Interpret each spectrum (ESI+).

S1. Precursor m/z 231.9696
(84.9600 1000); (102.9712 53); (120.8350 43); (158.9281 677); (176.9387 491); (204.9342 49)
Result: Reads as inorganic or metal-containing ion. Elutes at 0.5 min.

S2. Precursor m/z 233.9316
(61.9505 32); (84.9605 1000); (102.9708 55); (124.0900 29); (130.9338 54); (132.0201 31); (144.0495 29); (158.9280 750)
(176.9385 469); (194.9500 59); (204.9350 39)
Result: Reads as inorganic or metal-containing ion. Elutes at 0.5 min.

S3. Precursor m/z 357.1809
(80.0267 35); (163.0755 357) [C10H11O2+ loss of C10H14N2O2]; (180.1021 1000) [C10H14NO2+ loss of C10H11NO2]; (298.1288 38)
Result: Ion C20H25N2O4+, likely [M+H]+ of C20H24N2O4; structure open. Elutes at 2.3 min.
Possible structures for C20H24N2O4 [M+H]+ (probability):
  C=CCOc1ccc(NC(=O)CNc2cccc(OCCOC)c2)cc1 0.09
  C=CCOc1cccc(NC(=O)CNc2cccc(OCCOC)c2)c1 0.05
  COC(=O)C(Cc1ccccc1)NC(=O)NCCc1ccc(OC)cc1 0.03
  other 0.83

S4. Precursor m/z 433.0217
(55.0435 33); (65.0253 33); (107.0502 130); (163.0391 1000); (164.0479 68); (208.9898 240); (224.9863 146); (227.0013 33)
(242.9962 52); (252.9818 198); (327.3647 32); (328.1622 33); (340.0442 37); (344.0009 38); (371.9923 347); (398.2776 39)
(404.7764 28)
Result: Formula candidates: C13H14N4O9PS+, score 0.08. Elutes at 3.8 min.

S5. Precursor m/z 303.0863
(83.0507 12); (91.0080 12); (92.1140 12); (94.9554 12); (107.0113 18); (144.0572 138) [C10H8O+•]; (155.0493 134) [C11H7O+ loss of C5H8O5]; (159.0815 25)
(172.0529 19); (183.0443 349) [C12H7O2+ loss of C4H8O4]; (184.0527 14); (187.0755 390) [C12H11O2+ loss of C4H4O4]; (200.0471 166) [C12H8O3+•]; (215.0704 1000) [C13H11O3+ loss of C3H4O3]; (216.0759 29); (232.0745 20)
(243.0674 20)
Result: [M+H]+ of C16H14O6, probably COc1cc(C=O)cc(-c2cc(C=O)cc(OC)c2O)c1O. Class: Phenols. Elutes at 3.9 min.
Possible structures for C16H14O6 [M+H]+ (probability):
  COc1cc(C=O)cc(-c2cc(C=O)cc(OC)c2O)c1O 0.70
  other 0.30

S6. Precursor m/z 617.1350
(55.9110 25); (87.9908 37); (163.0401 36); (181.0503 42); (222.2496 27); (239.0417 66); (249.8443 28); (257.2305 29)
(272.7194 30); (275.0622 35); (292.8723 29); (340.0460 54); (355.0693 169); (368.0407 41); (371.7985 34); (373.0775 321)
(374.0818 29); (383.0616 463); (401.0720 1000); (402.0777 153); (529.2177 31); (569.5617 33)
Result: Unknown. Elutes at 3.9 min.

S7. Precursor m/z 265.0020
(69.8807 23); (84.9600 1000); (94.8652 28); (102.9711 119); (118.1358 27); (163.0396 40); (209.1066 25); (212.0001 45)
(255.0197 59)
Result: Reads as inorganic or metal-containing ion. Elutes at 3.9 min.

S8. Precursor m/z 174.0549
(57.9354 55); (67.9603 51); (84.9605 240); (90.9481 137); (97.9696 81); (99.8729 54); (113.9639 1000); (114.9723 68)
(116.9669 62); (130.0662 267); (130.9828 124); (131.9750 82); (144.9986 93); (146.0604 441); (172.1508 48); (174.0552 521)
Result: Ion C10H8NO2+, likely [M+H]+ of C10H7NO2; structure open. Some main peaks are unassigned, so the spectrum may be mixed. Elutes at 4.5 min.

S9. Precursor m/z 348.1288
(57.0497 50); (96.0452 87) [C5H6NO+]; (100.0402 215) [C4H6NO2+]; (114.0558 102) [C5H8NO2+]; (122.9434 62); (124.0401 77) [C6H6NO2+]; (138.8839 49); (142.0511 1000) [C6H8NO3+]
(148.1269 44); (160.0618 269) [C6H10NO4+ loss of C8H12O5]; (252.2828 50); (270.3064 56)
Result: Ion formula probably C14H22NO9+. Elutes at 5.0 min.

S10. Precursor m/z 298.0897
(130.9397 28); (137.0217 41) [C5H6NaO3+ loss of C6H11NO4]; (138.0528 654) [C5H9NNaO2+ loss of C6H8O5]; (155.0317 1000) [C5H8NaO4+ loss of C6H9NO3]; (158.9886 30); (166.0477 420) [C6H9NNaO3+ loss of C5H8O4]; (184.0582 184) [C6H11NNaO4+ loss of C5H6O3]; (185.0003 26)
(254.0910 29); (269.8429 30); (277.0598 35); (283.0327 33); (298.0899 335) [C11H17NNaO7+ precursor]
Result: Ion C11H17NNaO7+, likely [M+Na]+ of C11H17NO7; structure open. Elutes at 5.0 min.

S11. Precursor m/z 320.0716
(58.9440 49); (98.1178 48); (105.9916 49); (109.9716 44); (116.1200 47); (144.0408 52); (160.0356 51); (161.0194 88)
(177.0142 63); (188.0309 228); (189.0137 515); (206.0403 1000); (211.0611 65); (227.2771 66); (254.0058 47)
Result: Losses from the precursor: C5H8O4 to 188.0309. Formula candidates: C12H19NO5PS+, score 0.17. Elutes at 5.0 min.

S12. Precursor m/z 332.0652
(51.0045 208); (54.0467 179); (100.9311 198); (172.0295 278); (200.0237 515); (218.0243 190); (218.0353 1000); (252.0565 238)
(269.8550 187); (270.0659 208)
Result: Losses from the precursor: C5H8O4 to 200.0237. Elutes at 5.0 min.

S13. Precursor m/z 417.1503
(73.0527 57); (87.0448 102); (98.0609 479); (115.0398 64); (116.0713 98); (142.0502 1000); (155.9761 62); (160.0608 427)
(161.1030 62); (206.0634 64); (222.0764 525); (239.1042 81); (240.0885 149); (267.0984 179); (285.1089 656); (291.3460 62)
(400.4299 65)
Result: Losses from the precursor: C5H8O4 to 285.1089. Formula candidates: C17H25N2O10+, score 0.77. The first would be C17H24N2O10 as [M+H]+. Assuming C17H25N2O10+: assigned ions: 285.1089 C12H17N2O6+, 267.0984 C12H15N2O5+, 239.1042 C11H15N2O4+, 222.0764 C11H12NO4+, 160.0608 C6H10NO4+, 142.0502 C6H8NO3+, 116.0713 C5H10NO2+, 115.0398 C5H7O3+, 98.0609 C5H8NO+, 87.0448 C4H7O2+. Elutes at 5.2 min.

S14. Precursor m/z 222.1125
(57.9035 35); (107.0497 105) [C7H7O+ loss of C5H9NO2]; (123.0447 48) [C7H7O2+ loss of C5H9NO]; (131.0503 200) [C9H7O+ loss of C3H9NO2]; (148.0768 44) [C9H10NO+ loss of C3H6O2]; (150.0323 178) [C8H6O3+•]; (151.0401 70) [C8H7O3+ loss of C4H9N]; (159.0454 183) [C10H7O2+ loss of C2H9NO]
(160.0407 43) [C9H6NO2+ loss of C3H10O]; (162.0564 170) [C9H8NO2+ loss of C3H8O]; (175.0645 144); (176.0722 167); (177.0555 62) [C10H9O3+ loss of C2H7N]; (178.0501 1000) [C9H8NO3+ loss of C3H8]; (179.0713 36); (189.0803 167)
(192.0665 44) [C10H10NO3+ loss of C2H6]; (193.0751 153); (204.1029 76) [C12H14NO2+ loss of H2O]; (222.1138 72) [C12H16NO3+ precursor]
Result: Ion C12H16NO3+, likely [M+H]+ of C12H15NO3; structure open. Elutes at 5.4 min.

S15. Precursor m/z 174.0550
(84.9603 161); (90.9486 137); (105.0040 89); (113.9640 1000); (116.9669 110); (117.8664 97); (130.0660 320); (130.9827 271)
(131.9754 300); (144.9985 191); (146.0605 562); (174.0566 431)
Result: Ion C10H8NO2+, likely [M+H]+ of C10H7NO2; structure open. Some main peaks are unassigned, so the spectrum may be mixed. Elutes at 5.5 min.

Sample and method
Instrument: Thermo Fusion
Run type: standard
Material: metabolite standards
Data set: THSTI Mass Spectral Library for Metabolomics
Keywords: metabolomics, standards
Repository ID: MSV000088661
